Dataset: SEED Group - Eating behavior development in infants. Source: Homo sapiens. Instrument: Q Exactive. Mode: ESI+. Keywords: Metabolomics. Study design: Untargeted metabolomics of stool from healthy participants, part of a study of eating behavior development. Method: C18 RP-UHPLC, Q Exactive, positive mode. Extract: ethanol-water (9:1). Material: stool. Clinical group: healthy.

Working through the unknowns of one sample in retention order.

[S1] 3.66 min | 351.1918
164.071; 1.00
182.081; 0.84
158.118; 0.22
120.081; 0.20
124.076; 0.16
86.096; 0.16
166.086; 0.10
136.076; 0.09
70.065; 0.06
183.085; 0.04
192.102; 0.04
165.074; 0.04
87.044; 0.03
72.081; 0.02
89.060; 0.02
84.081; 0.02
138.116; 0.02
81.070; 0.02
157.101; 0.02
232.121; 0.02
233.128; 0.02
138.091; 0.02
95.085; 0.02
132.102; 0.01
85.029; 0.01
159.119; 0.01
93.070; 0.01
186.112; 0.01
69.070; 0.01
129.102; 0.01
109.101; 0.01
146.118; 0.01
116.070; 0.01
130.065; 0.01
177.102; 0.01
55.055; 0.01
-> Low-mass fragments fit 158.118 C8H16NO2+, 136.076 C8H10NO+, 124.076 C7H10NO+, 120.081 C8H10N+, 86.096 C5H12N+, 70.065 C4H8N+. Formula candidates: C18H27N2O5+, score 0.36. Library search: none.

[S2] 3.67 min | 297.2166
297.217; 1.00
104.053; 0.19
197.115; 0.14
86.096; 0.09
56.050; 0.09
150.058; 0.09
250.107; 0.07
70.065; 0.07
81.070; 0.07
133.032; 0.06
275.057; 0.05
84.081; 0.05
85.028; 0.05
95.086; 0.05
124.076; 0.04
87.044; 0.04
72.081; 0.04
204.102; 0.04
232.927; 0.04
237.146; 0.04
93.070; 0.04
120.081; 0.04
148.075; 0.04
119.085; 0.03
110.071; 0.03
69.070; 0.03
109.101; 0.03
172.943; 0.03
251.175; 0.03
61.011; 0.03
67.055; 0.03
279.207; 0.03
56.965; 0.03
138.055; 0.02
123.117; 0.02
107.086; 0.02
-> Losses from the precursor: C2H6O to 251.175. Low-mass fragments fit 138.055 C7H8NO2+, 124.076 C7H10NO+, 123.117 C9H15+, 120.081 C8H10N+, 119.085 C9H11+, 109.101 C8H13+, 107.086 C8H11+, 95.086 C7H11+, 93.070 C7H9+, 87.044 C4H7O2+, 86.096 C5H12N+, 85.028 C4H5O2+, 84.081 C5H10N+, 81.070 C6H9+, 72.081 C4H10N+, 70.065 C4H8N+, 69.070 C5H9+, 67.055 C5H7+, 56.050 C3H6N+. No confident formula. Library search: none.

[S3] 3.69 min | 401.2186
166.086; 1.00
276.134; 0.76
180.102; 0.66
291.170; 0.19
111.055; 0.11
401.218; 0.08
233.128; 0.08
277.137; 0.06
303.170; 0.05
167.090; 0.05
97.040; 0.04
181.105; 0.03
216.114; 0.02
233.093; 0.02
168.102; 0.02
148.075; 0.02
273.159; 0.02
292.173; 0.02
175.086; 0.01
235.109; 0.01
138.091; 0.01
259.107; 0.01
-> Low-mass fragments fit 111.055 C5H7N2O+. Formula candidates: C21H29N4O4+, score 0.19. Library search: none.

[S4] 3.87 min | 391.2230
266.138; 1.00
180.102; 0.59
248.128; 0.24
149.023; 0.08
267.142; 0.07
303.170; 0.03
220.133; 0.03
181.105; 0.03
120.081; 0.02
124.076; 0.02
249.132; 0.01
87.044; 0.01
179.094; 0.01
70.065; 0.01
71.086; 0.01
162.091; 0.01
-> Ion formula probably C24H32NaO3+. Another ion of the same compound would help confirm this. Much of the strong signal is not assigned to this ion.

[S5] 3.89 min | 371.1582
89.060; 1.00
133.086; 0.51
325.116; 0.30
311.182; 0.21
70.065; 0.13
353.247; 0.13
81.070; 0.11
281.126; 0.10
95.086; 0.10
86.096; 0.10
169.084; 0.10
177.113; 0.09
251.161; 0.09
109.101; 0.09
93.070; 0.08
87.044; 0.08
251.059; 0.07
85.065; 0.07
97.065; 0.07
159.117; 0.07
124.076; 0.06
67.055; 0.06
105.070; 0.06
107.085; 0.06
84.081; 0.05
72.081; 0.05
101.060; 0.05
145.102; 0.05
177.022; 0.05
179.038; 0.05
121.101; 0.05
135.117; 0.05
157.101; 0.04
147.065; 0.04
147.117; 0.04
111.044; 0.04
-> Losses from the precursor: C2H6O to 325.116. Low-mass fragments fit 159.117 C12H15+, 124.076 C7H10NO+, 109.101 C8H13+, 107.085 C8H11+, 105.070 C8H9+, 97.065 C6H9O+, 95.086 C7H11+, 93.070 C7H9+, 89.060 C4H9O2+, 87.044 C4H7O2+, 86.096 C5H12N+, 85.065 C5H9O+, 84.081 C5H10N+, 81.070 C6H9+, 72.081 C4H10N+, 70.065 C4H8N+, 67.055 C5H7+. No confident formula. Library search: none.

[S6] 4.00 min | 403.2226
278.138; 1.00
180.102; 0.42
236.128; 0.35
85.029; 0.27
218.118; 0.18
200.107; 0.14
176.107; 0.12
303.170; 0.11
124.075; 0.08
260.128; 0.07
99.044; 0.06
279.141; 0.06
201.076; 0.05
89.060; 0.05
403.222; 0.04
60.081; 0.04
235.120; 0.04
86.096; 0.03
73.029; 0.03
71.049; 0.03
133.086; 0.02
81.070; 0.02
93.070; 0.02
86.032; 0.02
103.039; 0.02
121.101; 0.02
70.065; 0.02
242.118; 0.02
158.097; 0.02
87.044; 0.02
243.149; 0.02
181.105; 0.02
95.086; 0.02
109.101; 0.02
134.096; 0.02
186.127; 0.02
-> Formula candidates: C22H31N2O5+, score 0.66. Top candidate: [M+H]+ of C22H30N2O5. If C22H31N2O5+: fragments: 303.170 C17H23N2O3+, 278.138 C15H20NO4+, 260.128 C15H18NO3+, 236.128 C13H18NO3+, 218.118 C13H16NO2+, 201.076 C9H13O5+, 200.107 C13H14NO+, 180.102 C10H14NO2+, 176.107 C11H14NO+, 124.075 C7H10NO+, 99.044 C5H7O2+, 85.029 C4H5O2+. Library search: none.

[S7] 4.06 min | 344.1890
223.169; 1.00 C14H23O2+
89.060; 0.84
122.027; 0.61 C3H8NO2S+
121.101; 0.56 C9H13+
133.086; 0.52
95.086; 0.50 C7H11+
163.148; 0.48 C12H19+
205.159; 0.48 C14H21O+
109.101; 0.47 C8H13+
81.070; 0.45 C6H9+
187.148; 0.44 C14H19+
67.055; 0.38 C5H7+
107.085; 0.38 C8H11+
93.070; 0.37 C7H9+
149.096; 0.33 C10H13O+
344.189; 0.30 C17H30NO4S+ precursor
71.049; 0.29 C4H7O+
156.138; 0.26 C9H18NO+
180.102; 0.23 C10H14NO2+
131.086; 0.23 C10H11+
99.044; 0.22 C5H7O2+
123.117; 0.22 C9H15+
145.101; 0.20 C11H13+
124.076; 0.20 C7H10NO+
167.107; 0.18 C10H15O2+
327.202; 0.17
135.080; 0.16 C9H11O+
70.065; 0.16 C4H8N+
79.054; 0.14 C6H7+
153.091; 0.13 C9H13O2+
86.097; 0.13 C5H12N+
238.039; 0.13
119.086; 0.12 C9H11+
163.112; 0.11 C11H15O+
177.113; 0.11
135.117; 0.11 C10H15+
-> Ion C17H30NO4S+, likely [M+H]+ of C17H29NO4S; structure open.

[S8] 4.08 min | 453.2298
355.263; 1.00 C24H35O2+ (loss of H2O4S)
213.164; 0.99 C16H21+
399.289; 0.95
381.279; 0.86
89.060; 0.76
363.268; 0.69
95.085; 0.69 C7H11+
81.070; 0.69 C6H9+
107.085; 0.65 C8H11+
147.117; 0.60 C11H15+
159.117; 0.58 C12H15+
93.070; 0.57 C7H9+
119.085; 0.55 C9H11+
145.101; 0.53 C11H13+
133.101; 0.50
161.132; 0.46 C12H17+
251.179; 0.45 C19H23+
105.070; 0.44 C8H9+
345.258; 0.44
417.300; 0.42
121.101; 0.40 C9H13+
453.236; 0.39
231.174; 0.38 C16H23O+
109.101; 0.38 C8H13+
133.086; 0.38
199.148; 0.35 C15H19+
157.101; 0.34 C12H13+
173.132; 0.34 C13H17+
73.029; 0.33 C3H5O2+
87.044; 0.32 C4H7O2+
253.195; 0.32 C19H25+
131.085; 0.30 C10H11+
185.132; 0.30 C14H17+
211.148; 0.30 C16H19+
171.117; 0.30 C13H15+
135.117; 0.28 C10H15+
-> Tentatively Cholic acid 3-sulfate, CC(CCC(=O)O)C1CCC2C3C(O)CC4CC(OS(=O)(=O)O)CCC4(C)C3CC(O)C12C or a related isomer (C24H40O8S, [M+H-2H2O]+).

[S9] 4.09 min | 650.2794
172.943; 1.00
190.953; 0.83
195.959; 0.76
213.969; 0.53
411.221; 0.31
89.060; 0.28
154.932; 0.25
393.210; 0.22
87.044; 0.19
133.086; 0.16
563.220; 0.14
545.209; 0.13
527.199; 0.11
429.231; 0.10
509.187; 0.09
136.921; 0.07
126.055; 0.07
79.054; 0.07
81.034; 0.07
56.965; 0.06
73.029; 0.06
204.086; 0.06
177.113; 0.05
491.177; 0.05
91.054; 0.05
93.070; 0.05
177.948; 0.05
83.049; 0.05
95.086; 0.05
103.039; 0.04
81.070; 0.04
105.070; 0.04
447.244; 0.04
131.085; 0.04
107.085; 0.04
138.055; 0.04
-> Low-mass fragments fit 126.055 C6H8NO2+, 89.060 C4H9O2+, 87.044 C4H7O2+, 81.034 C5H5O+, 79.054 C6H7+, 73.029 C3H5O2+. No confident formula. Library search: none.

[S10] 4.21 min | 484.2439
148.076; 1.00 C9H10NO+
166.086; 0.44 C9H12NO2+
273.159; 0.35 C16H21N2O2+
168.102; 0.26 C9H14NO2+
359.160; 0.20 C19H23N2O5+
89.060; 0.17
150.091; 0.15 C9H12NO+
291.170; 0.12 C16H23N2O3+
152.071; 0.09 C8H10NO2+
353.248; 0.08 C24H33O2+
133.086; 0.08
108.081; 0.07 C7H10N+
95.086; 0.07 C7H11+
229.143; 0.06 C12H21O4+
73.029; 0.06 C3H5O2+
81.070; 0.06 C6H9+
107.086; 0.06 C8H11+
371.256; 0.06
145.101; 0.06 C11H13+
87.044; 0.06 C4H7O2+
180.102; 0.05 C10H14NO2+
182.129; 0.05 C9H16N3O+
93.070; 0.05 C7H9+
159.117; 0.04 C12H15+
109.101; 0.04 C8H13+
331.165; 0.04 C18H23N2O4+
115.075; 0.04
135.117; 0.04
121.101; 0.04
149.081; 0.04
79.054; 0.04
231.150; 0.03
70.065; 0.03
253.195; 0.03
86.097; 0.03
133.101; 0.03
-> Ion formula probably C26H34N3O6+.

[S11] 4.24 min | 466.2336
299.138; 1.00 C17H19N2O3+
466.234; 0.87 C26H32N3O5+ precursor
279.062; 0.19
174.037; 0.08
300.142; 0.07
89.060; 0.07
406.213; 0.06 C24H28N3O3+ (loss of C2H4O2)
81.070; 0.06 C6H9+
95.086; 0.06 C7H11+
107.086; 0.05 C8H11+
337.252; 0.04
271.143; 0.04 C16H19N2O2+
369.242; 0.04
395.295; 0.04
147.117; 0.04
119.086; 0.04
109.101; 0.04
133.086; 0.03
83.049; 0.03
133.101; 0.03
377.283; 0.03
213.164; 0.03
273.124; 0.03
355.263; 0.03
145.101; 0.03
121.101; 0.03
86.097; 0.03
93.070; 0.03
131.086; 0.03
413.307; 0.03
105.070; 0.03
87.044; 0.03
85.065; 0.03
110.072; 0.03
156.077; 0.02
79.055; 0.02
-> Ion C26H32N3O5+, likely [M+H]+ of C26H31N3O5; structure open. This scan alone may not settle the call.

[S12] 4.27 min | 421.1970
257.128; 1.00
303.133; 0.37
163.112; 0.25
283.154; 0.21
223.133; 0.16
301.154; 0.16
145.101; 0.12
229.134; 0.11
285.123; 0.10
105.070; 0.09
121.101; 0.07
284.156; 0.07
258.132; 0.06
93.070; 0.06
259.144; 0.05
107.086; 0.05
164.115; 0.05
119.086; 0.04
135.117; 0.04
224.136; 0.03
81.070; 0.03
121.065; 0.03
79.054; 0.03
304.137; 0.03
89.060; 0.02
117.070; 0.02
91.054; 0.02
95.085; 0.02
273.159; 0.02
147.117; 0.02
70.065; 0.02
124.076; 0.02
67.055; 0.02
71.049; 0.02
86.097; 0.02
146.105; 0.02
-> Formula candidates: C21H29N2O7+, score 0.60. If C21H29N2O7+: peaks explained: 303.133 C16H19N2O4+, 301.154 C17H21N2O3+, 285.123 C16H17N2O3+, 283.154 C15H23O5+, 259.144 C15H19N2O2+, 257.128 C15H17N2O2+, 229.134 C14H17N2O+, 223.133 C13H19O3+, 163.112 C11H15O+, 145.101 C11H13+, 135.117 C10H15+, 121.101 C9H13+, 119.086 C9H11+, 107.086 C8H11+, 105.070 C8H9+, 93.070 C7H9+. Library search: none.

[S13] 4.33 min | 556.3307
89.060; 1.00 C4H9O2+
133.086; 0.46
457.328; 0.45
87.044; 0.42 C4H7O2+
458.331; 0.34
73.029; 0.32 C3H5O2+
81.070; 0.31 C6H9+
126.022; 0.29
95.085; 0.28 C7H11+
520.309; 0.25
145.101; 0.24 C11H13+
475.341; 0.22
133.101; 0.20
107.086; 0.20 C8H11+
105.070; 0.19 C8H9+
86.096; 0.18
476.345; 0.18
70.065; 0.18
253.195; 0.17 C19H25+
93.070; 0.17 C7H9+
109.101; 0.16 C8H13+
83.049; 0.16 C5H7O+
199.133; 0.16 C11H19O3+
159.117; 0.15 C12H15+
177.113; 0.15 C8H17O4+
121.101; 0.14 C9H13+
502.294; 0.14
142.939; 0.14
119.086; 0.14 C9H11+
147.117; 0.13 C11H15+
166.053; 0.13
135.117; 0.13 C10H15+
91.054; 0.13 C7H7+
80.055; 0.13
67.055; 0.13 C5H7+
71.049; 0.13 C4H7O+
-> Ion C25H50NO12+, likely [M+NH4]+ of C25H46O12; structure open. This scan alone may not settle the call.

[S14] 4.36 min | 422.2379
83.049; 1.00 C5H7O+
351.232; 0.40
165.127; 0.37 C11H17O+
369.243; 0.35
387.253; 0.28
147.117; 0.25 C11H15+
121.101; 0.20 C9H13+
323.237; 0.18
119.086; 0.15 C9H11+
305.226; 0.15
105.070; 0.13 C8H9+
285.169; 0.12 C15H25O5+
107.086; 0.10 C8H11+
93.070; 0.10 C7H9+
81.070; 0.10 C6H9+
95.086; 0.10 C7H11+
91.054; 0.08 C7H7+
79.054; 0.08 C6H7+
333.221; 0.07
405.264; 0.07
225.148; 0.06 C13H21O3+
109.065; 0.05 C7H9O+
111.080; 0.05 C7H11O+
243.138; 0.05 C16H19O2+
159.117; 0.05 C12H15+
195.117; 0.04 C15H15+
67.055; 0.04 C5H7+
352.235; 0.04
145.101; 0.04
55.055; 0.04
370.247; 0.03
197.132; 0.03
135.117; 0.03
123.081; 0.03
71.049; 0.03
109.101; 0.03
-> Ion C19H36NO9+, likely [M+NH4]+ of C19H32O9; structure open.

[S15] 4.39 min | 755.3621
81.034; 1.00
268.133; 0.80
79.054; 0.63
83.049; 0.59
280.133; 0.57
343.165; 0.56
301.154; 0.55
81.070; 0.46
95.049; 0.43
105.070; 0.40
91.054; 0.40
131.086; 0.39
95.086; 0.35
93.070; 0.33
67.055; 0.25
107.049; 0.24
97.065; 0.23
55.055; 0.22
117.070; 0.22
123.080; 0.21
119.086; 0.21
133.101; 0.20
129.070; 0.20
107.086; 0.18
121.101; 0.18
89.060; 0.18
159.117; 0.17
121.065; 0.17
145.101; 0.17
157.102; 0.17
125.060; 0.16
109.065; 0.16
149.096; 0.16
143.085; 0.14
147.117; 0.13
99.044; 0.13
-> Low-mass fragments fit 159.117 C12H15+, 157.102 C12H13+, 149.096 C10H13O+, 147.117 C11H15+, 145.101 C11H13+, 143.085 C11H11+, 131.086 C10H11+, 129.070 C10H9+, 125.060 C7H9O2+, 123.080 C8H11O+, 121.101 C9H13+, 121.065 C8H9O+, 119.086 C9H11+, 117.070 C9H9+, 109.065 C7H9O+, 107.086 C8H11+, 107.049 C7H7O+, 105.070 C8H9+, 99.044 C5H7O2+, 97.065 C6H9O+, 95.086 C7H11+, 95.049 C6H7O+, 93.070 C7H9+, 91.054 C7H7+, 89.060 C4H9O2+, 83.049 C5H7O+, 81.070 C6H9+, 81.034 C5H5O+, 79.054 C6H7+, 67.055 C5H7+, 55.055 C4H7+. No confident formula. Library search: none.

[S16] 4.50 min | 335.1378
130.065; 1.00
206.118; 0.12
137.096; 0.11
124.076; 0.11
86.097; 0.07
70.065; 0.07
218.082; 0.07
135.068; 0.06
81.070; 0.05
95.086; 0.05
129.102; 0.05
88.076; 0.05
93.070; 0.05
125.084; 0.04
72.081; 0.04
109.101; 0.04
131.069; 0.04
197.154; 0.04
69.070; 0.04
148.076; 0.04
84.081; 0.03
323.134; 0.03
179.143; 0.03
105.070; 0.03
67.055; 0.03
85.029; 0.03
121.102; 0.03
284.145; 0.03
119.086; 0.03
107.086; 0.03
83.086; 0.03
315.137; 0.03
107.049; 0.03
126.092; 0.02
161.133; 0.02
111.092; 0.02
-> Formula candidates: C20H19N2O3+, score 0.63. Top candidate: [M+H]+ of C20H18N2O3. If C20H19N2O3+: assigned ions: 218.082 C12H12NO3+, 137.096 C9H13O+, 130.065 C9H8N+, 124.076 C7H10NO+, 95.086 C7H11+, 93.070 C7H9+, 88.076 C4H10NO+, 81.070 C6H9+, 70.065 C4H8N+. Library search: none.
